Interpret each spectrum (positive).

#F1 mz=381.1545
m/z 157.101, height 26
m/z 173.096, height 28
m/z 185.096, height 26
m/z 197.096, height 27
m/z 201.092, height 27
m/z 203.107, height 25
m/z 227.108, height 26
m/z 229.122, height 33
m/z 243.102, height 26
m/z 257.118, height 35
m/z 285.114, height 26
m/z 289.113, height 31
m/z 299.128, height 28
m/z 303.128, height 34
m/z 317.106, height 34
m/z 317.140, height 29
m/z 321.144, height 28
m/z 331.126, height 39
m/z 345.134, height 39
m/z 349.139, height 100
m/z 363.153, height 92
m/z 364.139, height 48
Tentative composition C19H25O8+. Observed at 4.2 min.
Possible structures for C19H24O8 [M+H]+ (probability): 3,15-Diacetyldeoxynivalenol, CC(=O)OCC12C(C=C(C)C(=O)C1O)OC1C(OC(C)=O)CC2(C)C12CO2 (0.13) | 8-Oxodiacetoxyscirpenol, CC(=O)OCC12CC(=O)C(C)=CC1OC1C(O)C(OC(C)=O)C2(C)C12CO2 (0.09) | CC(=O)OCC12C(C=C(C)C(=O)C1O)OC1C(O)C(C(C)=O)C2(C)C12CO2 (0.08) | CC(=O)OCC12C(C=C(C)C(=O)C1O)OC1CC(OC(C)=O)C2(C)C12CO2 (0.03) | something else (0.67)
Fragment ions: 345.134 = C19H21O6+ loss of 2 H2O | 317.140 = C18H21O5+ loss of CH2O2 + H2O | 299.128 = C18H19O4+ loss of CH6O4 | 257.118 = C16H17O3+ | 243.102 = C15H15O3+ | 229.122 = C15H17O2+ | 227.108 = C15H15O2+ | 203.107 = C13H15O2+ | 201.092 = C13H13O2+ | 197.096 = C14H13O+ | 185.096 = C13H13O+ | 173.096 = C12H13O+ | 157.101 = C12H13+

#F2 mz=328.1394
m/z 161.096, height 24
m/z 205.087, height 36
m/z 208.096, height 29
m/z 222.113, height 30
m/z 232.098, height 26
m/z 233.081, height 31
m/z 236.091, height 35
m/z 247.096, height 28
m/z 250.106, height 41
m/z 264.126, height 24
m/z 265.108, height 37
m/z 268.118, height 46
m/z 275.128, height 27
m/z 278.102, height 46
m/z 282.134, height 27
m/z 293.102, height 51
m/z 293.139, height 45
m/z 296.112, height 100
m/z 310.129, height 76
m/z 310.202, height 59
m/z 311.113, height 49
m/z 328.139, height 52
Likely formula C15H21NO7 ([M+H]+, ion C15H22NO7+). Observed at 4.3 min.
Fragment ions: 328.139 = C15H22NO7+ precursor | 311.113 = C15H19O7+ loss of NH3 | 310.129 = C15H20NO6+ loss of H2O | 296.112 = C14H18NO6+ loss of CH4O | 293.102 = C15H17O6+ loss of H2O + NH3 | 282.134 = C14H20NO5+ loss of CH2O2 | 278.102 = C14H16NO5+ loss of CH6O2 | 268.118 = C13H18NO5+ loss of C2H4O2 | 265.108 = C14H17O5+ loss of CH5NO2 | 247.096 = C14H15O4+ loss of CH7NO3 | 233.081 = C13H13O4+ loss of C2H9NO3 | 222.113 = C12H16NO3+ | 161.096 = C11H13O+

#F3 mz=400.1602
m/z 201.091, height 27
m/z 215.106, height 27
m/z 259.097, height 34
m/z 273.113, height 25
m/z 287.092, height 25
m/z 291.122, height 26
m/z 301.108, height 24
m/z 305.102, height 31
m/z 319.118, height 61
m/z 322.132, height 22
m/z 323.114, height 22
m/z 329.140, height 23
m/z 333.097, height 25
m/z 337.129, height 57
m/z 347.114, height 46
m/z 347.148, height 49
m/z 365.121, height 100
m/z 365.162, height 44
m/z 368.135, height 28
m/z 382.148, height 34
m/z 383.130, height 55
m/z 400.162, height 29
Ion formula C18H26NO9+; adduct and structure open. Observed at 4.3 min.
Fragment ions: 400.162 = C18H26NO9+ precursor | 368.135 = C17H22NO8+ loss of CH4O | 347.114 = C18H19O7+ loss of 2 H2O + NH3 | 337.129 = C17H21O7+ loss of CH5NO2 | 333.097 = C17H17O7+ loss of CH9NO2 | 319.118 = C17H19O6+ loss of CH7NO3 | 305.102 = C16H17O6+ loss of C2H9NO3 | 301.108 = C17H17O5+ loss of CH9NO4 | 291.122 = C16H19O5+ | 287.092 = C16H15O5+ | 273.113 = C16H17O4+ | 259.097 = C15H15O4+ | 201.091 = C13H13O2+

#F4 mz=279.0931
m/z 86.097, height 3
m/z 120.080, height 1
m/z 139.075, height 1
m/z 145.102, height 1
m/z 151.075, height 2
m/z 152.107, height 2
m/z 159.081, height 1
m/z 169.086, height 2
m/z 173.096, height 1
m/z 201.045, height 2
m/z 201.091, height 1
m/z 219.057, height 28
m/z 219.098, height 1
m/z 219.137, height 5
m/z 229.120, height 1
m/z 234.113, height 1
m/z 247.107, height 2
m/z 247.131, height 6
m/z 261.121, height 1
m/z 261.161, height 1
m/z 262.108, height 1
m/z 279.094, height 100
By mass alone: 86.097 C5H12N+. No formula scored well. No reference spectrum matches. Observed at 4.3 min.

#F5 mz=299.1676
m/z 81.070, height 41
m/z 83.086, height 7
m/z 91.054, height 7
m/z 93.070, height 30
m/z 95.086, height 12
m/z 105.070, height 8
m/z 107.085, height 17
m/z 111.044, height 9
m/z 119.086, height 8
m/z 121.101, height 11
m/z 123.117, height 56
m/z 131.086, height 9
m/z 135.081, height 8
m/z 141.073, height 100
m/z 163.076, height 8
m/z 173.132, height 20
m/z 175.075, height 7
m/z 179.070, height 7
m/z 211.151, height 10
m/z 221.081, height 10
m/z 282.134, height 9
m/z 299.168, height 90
Tentative composition C16H27O3S+. This scan alone may not settle the call. Observed at 4.4 min.
Fragment ions: 299.168 = C16H27O3S+ precursor | 211.151 = C13H23S+ loss of C3H4O3 | 179.070 = C10H11O3+ | 173.132 = C13H17+ | 163.076 = C10H11O2+ | 141.073 = C8H13S+ | 135.081 = C9H11O+ | 131.086 = C10H11+ | 123.117 = C9H15+ | 121.101 = C9H13+ | 119.086 = C9H11+ | 111.044 = C6H7O2+ | 107.085 = C8H11+ | 105.070 = C8H9+ | 95.086 = C7H11+ | 93.070 = C7H9+ | 91.054 = C7H7+ | 83.086 = C6H11+ | 81.070 = C6H9+

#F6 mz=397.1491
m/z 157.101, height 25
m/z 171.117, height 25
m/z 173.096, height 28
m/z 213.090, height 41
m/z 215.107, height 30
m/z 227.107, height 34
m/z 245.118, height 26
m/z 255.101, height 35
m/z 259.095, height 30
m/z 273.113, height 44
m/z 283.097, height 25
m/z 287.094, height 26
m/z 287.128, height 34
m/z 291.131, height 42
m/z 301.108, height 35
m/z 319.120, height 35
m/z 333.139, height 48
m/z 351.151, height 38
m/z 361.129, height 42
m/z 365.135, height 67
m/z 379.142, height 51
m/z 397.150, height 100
Likely formula C19H24O9 ([M+H]+, ion C19H25O9+). Observed at 4.5 min.
Fragment ions: 397.150 = C19H25O9+ precursor | 361.129 = C19H21O7+ loss of 2 H2O | 301.108 = C17H17O5+ loss of C2H8O4 | 287.128 = C17H19O4+ | 283.097 = C17H15O4+ | 273.113 = C16H17O4+ | 259.095 = C15H15O4+ | 255.101 = C16H15O3+ | 245.118 = C15H17O3+ | 227.107 = C15H15O2+ | 215.107 = C14H15O2+ | 213.090 = C14H13O2+ | 173.096 = C12H13O+ | 171.117 = C13H15+ | 157.101 = C12H13+

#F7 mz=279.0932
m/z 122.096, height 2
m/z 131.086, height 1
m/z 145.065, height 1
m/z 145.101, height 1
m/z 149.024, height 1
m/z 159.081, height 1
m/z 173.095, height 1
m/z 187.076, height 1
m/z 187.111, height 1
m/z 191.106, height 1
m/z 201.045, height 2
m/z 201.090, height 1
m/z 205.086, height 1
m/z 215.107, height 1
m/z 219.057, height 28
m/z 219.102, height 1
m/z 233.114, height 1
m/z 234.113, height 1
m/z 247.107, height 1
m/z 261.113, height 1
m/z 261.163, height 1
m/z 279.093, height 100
Ion formula C18H16OP+; adduct and structure open. This scan alone may not settle the call. Observed at 4.5 min.

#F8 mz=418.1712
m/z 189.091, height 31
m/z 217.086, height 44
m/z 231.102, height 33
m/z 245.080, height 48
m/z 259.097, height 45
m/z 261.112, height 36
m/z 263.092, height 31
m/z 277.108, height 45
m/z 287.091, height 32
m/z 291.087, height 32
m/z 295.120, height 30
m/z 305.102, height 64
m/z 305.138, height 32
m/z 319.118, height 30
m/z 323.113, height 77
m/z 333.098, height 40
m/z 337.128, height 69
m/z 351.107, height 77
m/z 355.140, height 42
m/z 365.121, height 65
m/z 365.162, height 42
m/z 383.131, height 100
Likely formula C18H24O10 ([M+NH4]+, ion C18H28NO10+). Observed at 4.5 min.
Fragment ions: 355.140 = C17H23O8+ loss of CH5NO2 | 351.107 = C17H19O8+ loss of CH9NO2 | 337.128 = C17H21O7+ loss of CH7NO3 | 333.098 = C17H17O7+ loss of CH11NO3 | 323.113 = C16H19O7+ loss of C2H9NO3 | 319.118 = C17H19O6+ loss of CH9NO4 | 305.138 = C17H21O5+ | 305.102 = C16H17O6+ | 291.087 = C15H15O6+ | 287.091 = C16H15O5+ | 277.108 = C15H17O5+ | 261.112 = C15H17O4+ | 259.097 = C15H15O4+ | 217.086 = C13H13O3+ | 189.091 = C12H13O2+

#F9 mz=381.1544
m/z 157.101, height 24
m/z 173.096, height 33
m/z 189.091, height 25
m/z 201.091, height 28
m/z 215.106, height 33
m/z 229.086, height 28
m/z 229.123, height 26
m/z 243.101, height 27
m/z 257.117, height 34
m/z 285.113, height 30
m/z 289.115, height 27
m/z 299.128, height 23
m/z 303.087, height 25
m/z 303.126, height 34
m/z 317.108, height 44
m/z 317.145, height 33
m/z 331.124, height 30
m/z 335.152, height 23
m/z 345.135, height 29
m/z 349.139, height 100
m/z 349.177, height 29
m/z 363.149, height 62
Neutral losses: C6H12O6 to 201.091. By mass alone: 157.101 C12H13+. No formula scored well. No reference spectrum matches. Observed at 4.6 min.

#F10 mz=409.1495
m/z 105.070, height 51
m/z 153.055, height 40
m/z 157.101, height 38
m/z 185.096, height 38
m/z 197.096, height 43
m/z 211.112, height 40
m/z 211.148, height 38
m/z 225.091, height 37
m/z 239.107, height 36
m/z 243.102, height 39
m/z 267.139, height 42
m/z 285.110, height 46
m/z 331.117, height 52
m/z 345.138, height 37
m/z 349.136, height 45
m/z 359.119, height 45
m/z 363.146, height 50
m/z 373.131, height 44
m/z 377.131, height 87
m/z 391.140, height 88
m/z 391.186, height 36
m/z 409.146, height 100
Tentative composition C20H25O9+. Observed at 4.6 min.
Fragment ions: 409.146 = C20H25O9+ precursor | 391.140 = C20H23O8+ loss of H2O | 331.117 = C18H19O6+ loss of C2H6O3 | 267.139 = C18H19O2+ | 243.102 = C15H15O3+ | 239.107 = C16H15O2+ | 225.091 = C15H13O2+ | 211.148 = C16H19+ | 211.112 = C15H15O+ | 197.096 = C14H13O+ | 185.096 = C13H13O+ | 157.101 = C12H13+ | 153.055 = C8H9O3+ | 105.070 = C8H9+

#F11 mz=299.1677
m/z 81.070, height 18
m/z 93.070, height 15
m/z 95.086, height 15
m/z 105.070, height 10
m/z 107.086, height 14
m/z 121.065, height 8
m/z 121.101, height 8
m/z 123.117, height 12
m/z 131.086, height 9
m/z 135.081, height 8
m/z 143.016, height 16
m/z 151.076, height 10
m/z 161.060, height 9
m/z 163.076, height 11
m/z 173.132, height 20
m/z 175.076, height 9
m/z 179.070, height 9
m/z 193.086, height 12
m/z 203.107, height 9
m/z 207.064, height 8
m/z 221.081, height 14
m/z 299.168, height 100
Tentative composition C16H27O3S+. This scan alone may not settle the call. Observed at 4.7 min.
Fragment ions: 299.168 = C16H27O3S+ precursor | 203.107 = C13H15O2+ loss of C3H12OS | 193.086 = C11H13O3+ | 179.070 = C10H11O3+ | 173.132 = C13H17+ | 163.076 = C10H11O2+ | 161.060 = C10H9O2+ | 151.076 = C9H11O2+ | 143.016 = C6H7O2S+ | 135.081 = C9H11O+ | 131.086 = C10H11+ | 123.117 = C9H15+ | 121.101 = C9H13+ | 121.065 = C8H9O+ | 107.086 = C8H11+ | 105.070 = C8H9+ | 95.086 = C7H11+ | 93.070 = C7H9+ | 81.070 = C6H9+

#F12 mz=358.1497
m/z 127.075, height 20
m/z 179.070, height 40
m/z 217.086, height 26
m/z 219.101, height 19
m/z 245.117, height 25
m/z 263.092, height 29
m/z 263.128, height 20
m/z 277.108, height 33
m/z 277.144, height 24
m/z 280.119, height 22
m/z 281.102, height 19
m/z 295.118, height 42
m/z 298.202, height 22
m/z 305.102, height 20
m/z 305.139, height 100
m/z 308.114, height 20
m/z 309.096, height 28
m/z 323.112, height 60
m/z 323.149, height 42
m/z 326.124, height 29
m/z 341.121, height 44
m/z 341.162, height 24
Ion formula C16H24NO8+; adduct and structure open. Observed at 4.7 min.
Fragment ions: 326.124 = C15H20NO7+ loss of CH4O | 323.112 = C16H19O7+ loss of H2O + NH3 | 309.096 = C15H17O7+ loss of CH7NO | 308.114 = C15H18NO6+ loss of CH6O2 | 305.102 = C16H17O6+ loss of 2 H2O + NH3 | 295.118 = C15H19O6+ loss of CH5NO2 | 281.102 = C14H17O6+ loss of C2H7NO2 | 280.119 = C14H18NO5+ loss of C2H6O3 | 277.108 = C15H17O5+ loss of CH7NO3 | 263.128 = C15H19O4+ loss of CH5NO4 | 263.092 = C14H15O5+ loss of C2H9NO3 | 245.117 = C15H17O3+ | 219.101 = C13H15O3+ | 217.086 = C13H13O3+ | 179.070 = C10H11O3+ | 127.075 = C7H11O2+

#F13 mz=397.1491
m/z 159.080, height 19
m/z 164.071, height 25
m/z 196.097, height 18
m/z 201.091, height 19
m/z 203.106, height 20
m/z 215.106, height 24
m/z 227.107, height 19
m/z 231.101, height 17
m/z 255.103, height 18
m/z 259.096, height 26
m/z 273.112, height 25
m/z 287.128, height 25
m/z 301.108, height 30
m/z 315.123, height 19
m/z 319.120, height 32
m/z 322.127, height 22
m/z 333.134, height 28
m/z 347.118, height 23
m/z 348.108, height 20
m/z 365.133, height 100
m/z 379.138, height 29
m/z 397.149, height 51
Likely formula C19H24O9 ([M+H]+, ion C19H25O9+). Observed at 4.8 min.
Fragment ions: 397.149 = C19H25O9+ precursor | 379.138 = C19H23O8+ loss of H2O | 333.134 = C18H21O6+ loss of CH2O2 + H2O | 315.123 = C18H19O5+ loss of CH6O4 | 301.108 = C17H17O5+ loss of C2H8O4 | 287.128 = C17H19O4+ | 273.112 = C16H17O4+ | 259.096 = C15H15O4+ | 231.101 = C14H15O3+ | 227.107 = C15H15O2+ | 215.106 = C14H15O2+ | 203.106 = C13H15O2+ | 201.091 = C13H13O2+ | 159.080 = C11H11O+

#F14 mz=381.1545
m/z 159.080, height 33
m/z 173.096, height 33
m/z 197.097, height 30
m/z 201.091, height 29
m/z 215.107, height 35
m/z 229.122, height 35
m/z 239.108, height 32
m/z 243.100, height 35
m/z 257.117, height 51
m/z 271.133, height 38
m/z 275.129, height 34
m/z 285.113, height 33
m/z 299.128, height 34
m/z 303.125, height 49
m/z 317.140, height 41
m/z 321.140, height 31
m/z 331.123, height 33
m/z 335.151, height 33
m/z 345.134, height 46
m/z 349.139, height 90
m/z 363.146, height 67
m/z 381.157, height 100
Neutral losses: 2 H2O to 345.134, CH2O2 + H2O to 317.140, C6H12O6 to 201.091. No formula scored well. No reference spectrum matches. Observed at 4.8 min.

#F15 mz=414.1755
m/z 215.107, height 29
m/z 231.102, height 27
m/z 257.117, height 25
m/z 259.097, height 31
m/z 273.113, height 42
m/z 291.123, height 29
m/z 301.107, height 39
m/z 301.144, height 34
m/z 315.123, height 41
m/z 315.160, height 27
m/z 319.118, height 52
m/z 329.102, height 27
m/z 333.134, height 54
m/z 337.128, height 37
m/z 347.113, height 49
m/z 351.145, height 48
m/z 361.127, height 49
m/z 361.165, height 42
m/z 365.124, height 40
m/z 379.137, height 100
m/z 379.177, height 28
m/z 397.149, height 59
Ion formula C19H28NO9+; adduct and structure open. Observed at 5.0 min.
Fragment ions: 397.149 = C19H25O9+ loss of NH3 | 365.124 = C18H21O8+ loss of CH7NO | 361.127 = C19H21O7+ loss of 2 H2O + NH3 | 351.145 = C18H23O7+ loss of CH5NO2 | 347.113 = C18H19O7+ loss of CH9NO2 | 337.128 = C17H21O7+ loss of C2H7NO2 | 333.134 = C18H21O6+ loss of CH7NO3 | 329.102 = C18H17O6+ loss of CH11NO3 | 319.118 = C17H19O6+ loss of C2H9NO3 | 315.123 = C18H19O5+ loss of CH9NO4 | 301.144 = C18H21O4+ | 301.107 = C17H17O5+ | 291.123 = C16H19O5+ | 273.113 = C16H17O4+ | 257.117 = C16H17O3+ | 231.102 = C14H15O3+ | 215.107 = C14H15O2+

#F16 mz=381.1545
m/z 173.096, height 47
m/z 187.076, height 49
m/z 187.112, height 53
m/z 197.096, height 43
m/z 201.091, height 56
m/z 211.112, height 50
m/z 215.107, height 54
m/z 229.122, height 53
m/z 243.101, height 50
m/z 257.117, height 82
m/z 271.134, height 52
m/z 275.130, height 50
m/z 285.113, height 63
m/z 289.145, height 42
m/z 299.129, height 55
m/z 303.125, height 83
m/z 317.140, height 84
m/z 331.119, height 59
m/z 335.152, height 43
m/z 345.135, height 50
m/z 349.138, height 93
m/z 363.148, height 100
Likely formula C19H24O8 ([M+H]+, ion C19H25O8+). Observed at 5.0 min.
Fragment ions: 331.119 = C18H19O6+ loss of CH6O2 | 299.129 = C18H19O4+ loss of CH6O4 | 285.113 = C17H17O4+ loss of C2H8O4 | 271.134 = C17H19O3+ | 257.117 = C16H17O3+ | 243.101 = C15H15O3+ | 229.122 = C15H17O2+ | 215.107 = C14H15O2+ | 211.112 = C15H15O+ | 201.091 = C13H13O2+ | 197.096 = C14H13O+ | 187.112 = C13H15O+ | 187.076 = C12H11O2+ | 173.096 = C12H13O+

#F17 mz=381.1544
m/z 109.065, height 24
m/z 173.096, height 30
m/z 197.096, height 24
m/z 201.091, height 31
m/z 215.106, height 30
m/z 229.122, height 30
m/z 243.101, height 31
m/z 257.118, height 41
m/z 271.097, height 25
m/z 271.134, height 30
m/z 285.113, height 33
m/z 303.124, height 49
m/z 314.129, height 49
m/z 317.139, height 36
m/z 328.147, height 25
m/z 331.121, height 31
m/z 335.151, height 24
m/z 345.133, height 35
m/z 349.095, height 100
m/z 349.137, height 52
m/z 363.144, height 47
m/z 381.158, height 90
Neutral losses: H2O to 363.144, 2 H2O to 345.133, CH2O2 + H2O to 317.139, C6H12O6 to 201.091. By mass alone: 109.065 C7H9O+. No formula scored well. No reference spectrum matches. Observed at 5.1 min.

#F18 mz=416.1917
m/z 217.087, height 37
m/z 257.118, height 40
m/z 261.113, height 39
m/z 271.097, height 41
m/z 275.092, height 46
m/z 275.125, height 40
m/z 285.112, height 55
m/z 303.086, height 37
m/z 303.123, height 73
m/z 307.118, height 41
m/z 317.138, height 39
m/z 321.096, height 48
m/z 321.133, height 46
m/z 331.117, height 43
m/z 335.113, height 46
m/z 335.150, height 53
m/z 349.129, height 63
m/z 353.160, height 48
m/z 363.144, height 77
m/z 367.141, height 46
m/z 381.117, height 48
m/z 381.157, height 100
Likely formula C19H26O9 ([M+NH4]+, ion C19H30NO9+). Observed at 5.2 min.
Fragment ions: 363.144 = C19H23O7+ loss of 2 H2O + NH3 | 353.160 = C18H25O7+ loss of CH5NO2 | 349.129 = C18H21O7+ loss of CH9NO2 | 335.150 = C18H23O6+ loss of CH7NO3 | 335.113 = C17H19O7+ loss of C2H11NO2 | 331.117 = C18H19O6+ loss of CH11NO3 | 321.133 = C17H21O6+ loss of C2H9NO3 | 321.096 = C16H17O7+ loss of C3H13NO2 | 317.138 = C18H21O5+ loss of CH9NO4 | 307.118 = C16H19O6+ | 303.123 = C17H19O5+ | 303.086 = C16H15O6+ | 285.112 = C17H17O4+ | 271.097 = C16H15O4+ | 257.118 = C16H17O3+ | 217.087 = C13H13O3+

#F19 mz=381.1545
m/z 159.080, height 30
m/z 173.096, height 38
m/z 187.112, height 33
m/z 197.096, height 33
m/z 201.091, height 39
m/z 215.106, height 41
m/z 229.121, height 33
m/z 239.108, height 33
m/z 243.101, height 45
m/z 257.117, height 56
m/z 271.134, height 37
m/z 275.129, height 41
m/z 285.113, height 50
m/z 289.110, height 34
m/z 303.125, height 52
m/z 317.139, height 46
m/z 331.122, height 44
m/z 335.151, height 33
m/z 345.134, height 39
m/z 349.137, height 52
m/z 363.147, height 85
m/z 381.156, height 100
Likely formula C19H24O8 ([M+H]+, ion C19H25O8+). Observed at 5.2 min.
Fragment ions: 381.156 = C19H25O8+ precursor | 345.134 = C19H21O6+ loss of 2 H2O | 317.139 = C18H21O5+ loss of CH2O2 + H2O | 285.113 = C17H17O4+ loss of C2H8O4 | 275.129 = C16H19O4+ | 271.134 = C17H19O3+ | 257.117 = C16H17O3+ | 243.101 = C15H15O3+ | 215.106 = C14H15O2+ | 201.091 = C13H13O2+ | 197.096 = C14H13O+ | 187.112 = C13H15O+ | 173.096 = C12H13O+ | 159.080 = C11H11O+

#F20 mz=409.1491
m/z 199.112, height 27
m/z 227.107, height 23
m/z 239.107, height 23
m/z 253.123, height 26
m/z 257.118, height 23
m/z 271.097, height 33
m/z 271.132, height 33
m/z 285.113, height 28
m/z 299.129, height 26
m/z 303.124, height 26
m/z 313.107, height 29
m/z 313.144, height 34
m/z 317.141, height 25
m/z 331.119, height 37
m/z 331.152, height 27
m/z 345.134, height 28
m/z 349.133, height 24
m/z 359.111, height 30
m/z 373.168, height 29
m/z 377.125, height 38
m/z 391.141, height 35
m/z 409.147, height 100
Likely formula C20H24O9 ([M+H]+, ion C20H25O9+). Observed at 5.3 min.
Fragment ions: 409.147 = C20H25O9+ precursor | 345.134 = C19H21O6+ loss of CH2O2 + H2O | 331.119 = C18H19O6+ loss of C2H6O3 | 313.144 = C19H21O4+ loss of CH4O5 | 313.107 = C18H17O5+ loss of C2H8O4 | 303.124 = C17H19O5+ | 299.129 = C18H19O4+ | 285.113 = C17H17O4+ | 271.132 = C17H19O3+ | 271.097 = C16H15O4+ | 257.118 = C16H17O3+ | 253.123 = C17H17O2+ | 239.107 = C16H15O2+ | 227.107 = C15H15O2+ | 199.112 = C14H15O+

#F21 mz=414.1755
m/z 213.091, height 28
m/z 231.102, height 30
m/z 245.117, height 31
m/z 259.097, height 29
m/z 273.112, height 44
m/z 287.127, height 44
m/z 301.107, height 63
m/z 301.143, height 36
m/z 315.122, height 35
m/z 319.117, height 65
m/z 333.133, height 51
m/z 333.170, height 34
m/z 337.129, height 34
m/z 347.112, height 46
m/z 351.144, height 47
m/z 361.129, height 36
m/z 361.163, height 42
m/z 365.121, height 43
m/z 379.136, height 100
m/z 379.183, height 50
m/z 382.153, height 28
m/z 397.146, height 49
Ion formula C19H28NO9+; adduct and structure open. Observed at 5.3 min.
Fragment ions: 361.129 = C19H21O7+ loss of 2 H2O + NH3 | 351.144 = C18H23O7+ loss of CH5NO2 | 347.112 = C18H19O7+ loss of CH9NO2 | 337.129 = C17H21O7+ loss of C2H7NO2 | 333.133 = C18H21O6+ loss of CH7NO3 | 319.117 = C17H19O6+ loss of C2H9NO3 | 315.122 = C18H19O5+ loss of CH9NO4 | 301.143 = C18H21O4+ | 301.107 = C17H17O5+ | 287.127 = C17H19O4+ | 273.112 = C16H17O4+ | 245.117 = C15H17O3+ | 231.102 = C14H15O3+ | 213.091 = C14H13O2+

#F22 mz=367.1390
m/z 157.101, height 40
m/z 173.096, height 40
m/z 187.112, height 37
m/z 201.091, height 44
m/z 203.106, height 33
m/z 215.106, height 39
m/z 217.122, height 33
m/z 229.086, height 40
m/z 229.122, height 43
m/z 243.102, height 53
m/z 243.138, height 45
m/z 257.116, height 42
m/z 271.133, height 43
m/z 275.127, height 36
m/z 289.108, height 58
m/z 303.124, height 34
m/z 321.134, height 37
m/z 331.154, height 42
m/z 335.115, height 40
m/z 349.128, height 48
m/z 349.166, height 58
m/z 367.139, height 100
Ion formula C18H23O8+; adduct and structure open. Observed at 5.4 min.
Fragment ions: 367.139 = C18H23O8+ precursor | 349.128 = C18H21O7+ loss of H2O | 321.134 = C17H21O6+ loss of CH2O2 | 303.124 = C17H19O5+ loss of CH2O2 + H2O | 289.108 = C16H17O5+ loss of C2H6O3 | 275.127 = C16H19O4+ loss of C2H4O4 | 271.133 = C17H19O3+ loss of CH4O5 | 257.116 = C16H17O3+ | 243.138 = C16H19O2+ | 243.102 = C15H15O3+ | 229.122 = C15H17O2+ | 229.086 = C14H13O3+ | 217.122 = C14H17O2+ | 215.106 = C14H15O2+ | 203.106 = C13H15O2+ | 201.091 = C13H13O2+ | 187.112 = C13H15O+ | 173.096 = C12H13O+ | 157.101 = C12H13+

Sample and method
Source given for the study: environmental samples
Acquired on: Q Exactive
Material: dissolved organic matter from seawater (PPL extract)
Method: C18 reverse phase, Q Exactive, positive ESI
Extract: solid phase extraction (PPL), methanol
Data set: Lab ETNP 2017 and 2018
